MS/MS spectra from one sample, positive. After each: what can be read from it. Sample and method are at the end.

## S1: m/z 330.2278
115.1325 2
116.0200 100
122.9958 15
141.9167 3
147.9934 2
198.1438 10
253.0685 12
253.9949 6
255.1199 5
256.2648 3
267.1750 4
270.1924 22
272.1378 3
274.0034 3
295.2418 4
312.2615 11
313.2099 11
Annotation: The ion is C17H32NO5+. This scan alone may not settle the call. Some main peaks are unassigned, so the spectrum may be mixed. Retention 7.2 min.

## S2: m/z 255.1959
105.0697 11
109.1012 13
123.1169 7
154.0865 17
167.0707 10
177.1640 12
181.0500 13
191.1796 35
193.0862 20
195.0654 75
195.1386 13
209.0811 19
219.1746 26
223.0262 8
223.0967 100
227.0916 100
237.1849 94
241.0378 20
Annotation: Likely formula C15H26O3 ([M+H]+, ion C15H27O3+). Retention 7.2 min.

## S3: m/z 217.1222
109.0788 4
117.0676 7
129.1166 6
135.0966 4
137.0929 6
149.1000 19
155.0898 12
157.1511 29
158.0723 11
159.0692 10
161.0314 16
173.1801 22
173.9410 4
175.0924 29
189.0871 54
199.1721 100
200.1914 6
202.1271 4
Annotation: The ion is C14H17O2+. This scan alone may not settle the call. Some main peaks are unassigned, so the spectrum may be mixed. Retention 7.2 min.

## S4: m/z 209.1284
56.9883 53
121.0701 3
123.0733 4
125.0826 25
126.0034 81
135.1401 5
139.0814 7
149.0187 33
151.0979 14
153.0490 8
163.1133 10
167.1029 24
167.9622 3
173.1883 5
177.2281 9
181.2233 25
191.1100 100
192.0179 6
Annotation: Best ion formula, uncertain: C11H17N2O2+. Some main peaks are unassigned, so the spectrum may be mixed. Retention 7.5 min.

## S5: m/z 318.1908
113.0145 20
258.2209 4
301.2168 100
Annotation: Best ion formula, uncertain: C15H28NO6+. This scan alone may not settle the call. Some main peaks are unassigned, so the spectrum may be mixed. Retention 7.5 min.

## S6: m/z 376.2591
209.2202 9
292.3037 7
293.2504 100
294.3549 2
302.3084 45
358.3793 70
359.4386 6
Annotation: Best ion formula, uncertain: C21H34N3O3+. Another ion of the same compound would help confirm this. Retention 7.6 min.

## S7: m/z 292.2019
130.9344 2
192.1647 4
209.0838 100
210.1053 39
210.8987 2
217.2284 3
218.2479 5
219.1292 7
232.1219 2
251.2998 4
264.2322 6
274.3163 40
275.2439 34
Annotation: Best ion formula, uncertain: C16H26N3O2+. Another ion of the same compound would help confirm this. Some main peaks are unassigned, so the spectrum may be mixed. Retention 7.8 min.

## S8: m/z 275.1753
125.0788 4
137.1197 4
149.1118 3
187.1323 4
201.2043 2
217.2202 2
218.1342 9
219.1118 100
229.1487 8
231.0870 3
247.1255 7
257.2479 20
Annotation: Likely formula C16H22N2O2 ([M+H]+, ion C16H23N2O2+). Retention 7.9 min.

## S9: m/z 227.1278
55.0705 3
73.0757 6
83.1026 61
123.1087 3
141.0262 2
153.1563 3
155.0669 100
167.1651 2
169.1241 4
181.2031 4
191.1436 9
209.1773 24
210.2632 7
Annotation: Best ion formula, uncertain: C12H19O4+. This scan alone may not settle the call. Some main peaks are unassigned, so the spectrum may be mixed. Retention 7.9 min.

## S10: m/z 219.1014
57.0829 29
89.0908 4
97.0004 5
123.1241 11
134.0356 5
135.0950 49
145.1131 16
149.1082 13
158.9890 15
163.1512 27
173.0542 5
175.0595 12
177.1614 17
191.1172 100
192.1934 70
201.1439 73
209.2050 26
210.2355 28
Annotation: Best ion formula, uncertain: C13H15O3+. Another ion of the same compound would help confirm this. Some main peaks are unassigned, so the spectrum may be mixed. Retention 8.0 min.

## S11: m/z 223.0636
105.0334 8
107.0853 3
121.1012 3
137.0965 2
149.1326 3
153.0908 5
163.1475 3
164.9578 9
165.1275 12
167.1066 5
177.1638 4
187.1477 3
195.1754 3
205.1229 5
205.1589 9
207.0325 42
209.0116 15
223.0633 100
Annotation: Reads as siloxane background ion. This scan alone may not settle the call. (p = 0.93). Retention 8.1 min.

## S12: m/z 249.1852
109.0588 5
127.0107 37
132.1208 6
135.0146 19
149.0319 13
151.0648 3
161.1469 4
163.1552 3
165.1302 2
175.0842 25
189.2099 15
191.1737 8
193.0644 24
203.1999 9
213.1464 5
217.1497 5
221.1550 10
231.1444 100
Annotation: The ion is C16H25O2+. This scan alone may not settle the call. Some main peaks are unassigned, so the spectrum may be mixed. Retention 8.3 min.

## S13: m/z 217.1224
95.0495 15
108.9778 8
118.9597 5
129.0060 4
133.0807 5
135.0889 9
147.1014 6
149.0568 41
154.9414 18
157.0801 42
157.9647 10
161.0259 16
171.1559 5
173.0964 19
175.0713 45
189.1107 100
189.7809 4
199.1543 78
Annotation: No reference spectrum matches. No formula scored well. Fragments with one fitting formula: 95.0495 C6H7O+. Retention 8.4 min.

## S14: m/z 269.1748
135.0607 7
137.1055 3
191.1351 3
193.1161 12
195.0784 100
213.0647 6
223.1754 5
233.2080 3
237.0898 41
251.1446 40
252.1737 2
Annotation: The ion is C15H25O4+. This scan alone may not settle the call. Some main peaks are unassigned, so the spectrum may be mixed. Retention 8.5 min.

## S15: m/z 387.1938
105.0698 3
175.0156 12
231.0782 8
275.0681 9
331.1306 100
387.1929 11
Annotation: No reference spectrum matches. Ranked ion formulas (unconfirmed): C19H32O6P+ (100% of fragment height). Mass differences fit C4H8 to 331.1306. Retention 8.6 min.

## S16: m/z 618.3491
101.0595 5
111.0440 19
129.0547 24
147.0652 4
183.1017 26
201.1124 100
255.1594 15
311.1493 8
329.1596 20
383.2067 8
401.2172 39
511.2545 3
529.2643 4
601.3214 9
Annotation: [M+NH4]+ of C30H48O12, probably (AA-BD)3 cyclic, O=C1CCCCC(=O)OCCCCOC(=O)CCCCC(=O)OCCCCOC(=O)CCCCC(=O)OCCCCO1. (p = 0.82). Retention 8.7 min.
Peaks: 101.0595: C5H9O2+; 111.0440: C6H7O2+; 129.0547: C6H9O3+; 147.0652: C6H11O4+; 183.1017: C10H15O3+; 201.1124: C10H17O4+; 255.1594: C14H23O4+; 311.1493: C16H23O6+; 329.1596: C16H25O7+; 383.2067: C20H31O7+; 401.2172: C20H33O8+; 529.2643: C26H41O11+ loss of C4H11NO; 601.3214: C30H49O12+ loss of NH3
Possible structures for C30H48O12 [M+NH4]+ (probability): (AA-BD)3 cyclic, O=C1CCCCC(=O)OCCCCOC(=O)CCCCC(=O)OCCCCOC(=O)CCCCC(=O)OCCCCO1: 82%; none of these: 18%

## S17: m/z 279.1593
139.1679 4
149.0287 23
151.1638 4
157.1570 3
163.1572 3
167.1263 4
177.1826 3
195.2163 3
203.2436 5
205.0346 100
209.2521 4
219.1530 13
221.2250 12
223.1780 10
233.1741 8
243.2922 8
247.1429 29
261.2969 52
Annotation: The ion is C16H23O4+. This scan alone may not settle the call. Some main peaks are unassigned, so the spectrum may be mixed. Retention 8.7 min.

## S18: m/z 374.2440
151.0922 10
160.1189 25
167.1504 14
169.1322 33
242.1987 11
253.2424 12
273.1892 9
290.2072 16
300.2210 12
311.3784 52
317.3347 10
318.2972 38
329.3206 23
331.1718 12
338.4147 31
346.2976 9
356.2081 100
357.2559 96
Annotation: Best ion formula, uncertain: C21H32N3O3+. Retention 8.8 min.

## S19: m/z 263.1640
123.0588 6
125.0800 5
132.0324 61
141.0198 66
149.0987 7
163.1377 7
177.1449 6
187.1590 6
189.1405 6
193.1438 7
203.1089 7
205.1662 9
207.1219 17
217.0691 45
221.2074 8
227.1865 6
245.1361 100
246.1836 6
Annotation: The ion is C16H23O3+. This scan alone may not settle the call. Some main peaks are unassigned, so the spectrum may be mixed. Retention 9.0 min.

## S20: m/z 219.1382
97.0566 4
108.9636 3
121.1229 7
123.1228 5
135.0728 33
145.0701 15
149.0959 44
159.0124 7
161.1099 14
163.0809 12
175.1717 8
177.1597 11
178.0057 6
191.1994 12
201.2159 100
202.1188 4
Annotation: Best ion formula, uncertain: C14H19O2+. This scan alone may not settle the call. Some main peaks are unassigned, so the spectrum may be mixed. Retention 9.1 min.

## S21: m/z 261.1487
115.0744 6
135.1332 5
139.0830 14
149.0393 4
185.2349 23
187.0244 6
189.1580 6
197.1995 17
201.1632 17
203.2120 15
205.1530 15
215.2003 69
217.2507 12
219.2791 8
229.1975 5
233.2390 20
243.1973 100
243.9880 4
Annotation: The ion is C16H21O3+. This scan alone may not settle the call. Some main peaks are unassigned, so the spectrum may be mixed. Retention 9.2 min.

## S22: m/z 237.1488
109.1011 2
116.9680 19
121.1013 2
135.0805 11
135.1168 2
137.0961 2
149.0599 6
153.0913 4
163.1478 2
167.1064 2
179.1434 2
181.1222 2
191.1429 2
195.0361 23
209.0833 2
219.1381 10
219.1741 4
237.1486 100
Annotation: Likely formula C14H20O3 ([M+H]+, ion C14H21O3+). Retention 9.2 min.

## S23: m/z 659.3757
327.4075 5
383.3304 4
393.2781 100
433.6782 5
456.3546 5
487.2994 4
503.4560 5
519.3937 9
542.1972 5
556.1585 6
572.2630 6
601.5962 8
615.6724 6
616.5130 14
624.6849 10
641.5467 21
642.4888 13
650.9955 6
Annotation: Best ion formula, uncertain: C35H56NaO10+. (p = 0.57). Retention 9.2 min.
Peaks: 383.3304: C27H43O+

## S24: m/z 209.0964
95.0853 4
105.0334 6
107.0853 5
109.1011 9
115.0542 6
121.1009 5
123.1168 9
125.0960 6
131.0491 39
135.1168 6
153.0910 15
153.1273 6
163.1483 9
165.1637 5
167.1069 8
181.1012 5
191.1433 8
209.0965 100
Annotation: Tentatively Chalcone, O=C(C=Cc1ccccc1)c1ccccc1 (C15H12O, [M+H]+). Retention 9.3 min.

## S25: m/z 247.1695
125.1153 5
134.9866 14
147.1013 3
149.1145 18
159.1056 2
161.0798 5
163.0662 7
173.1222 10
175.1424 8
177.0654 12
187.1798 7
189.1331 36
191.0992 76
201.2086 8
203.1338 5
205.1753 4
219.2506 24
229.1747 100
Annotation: The ion is C16H23O2+. This scan alone may not settle the call. Some main peaks are unassigned, so the spectrum may be mixed. Retention 9.4 min.

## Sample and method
Organism: Homo sapiens
Mass spectrometer: LTQ Orbitrap Velos
Material: primary lung fibroblasts
Treatment: icMERS-CoV infection
Method: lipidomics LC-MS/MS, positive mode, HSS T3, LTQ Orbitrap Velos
Time: 36 h
Project: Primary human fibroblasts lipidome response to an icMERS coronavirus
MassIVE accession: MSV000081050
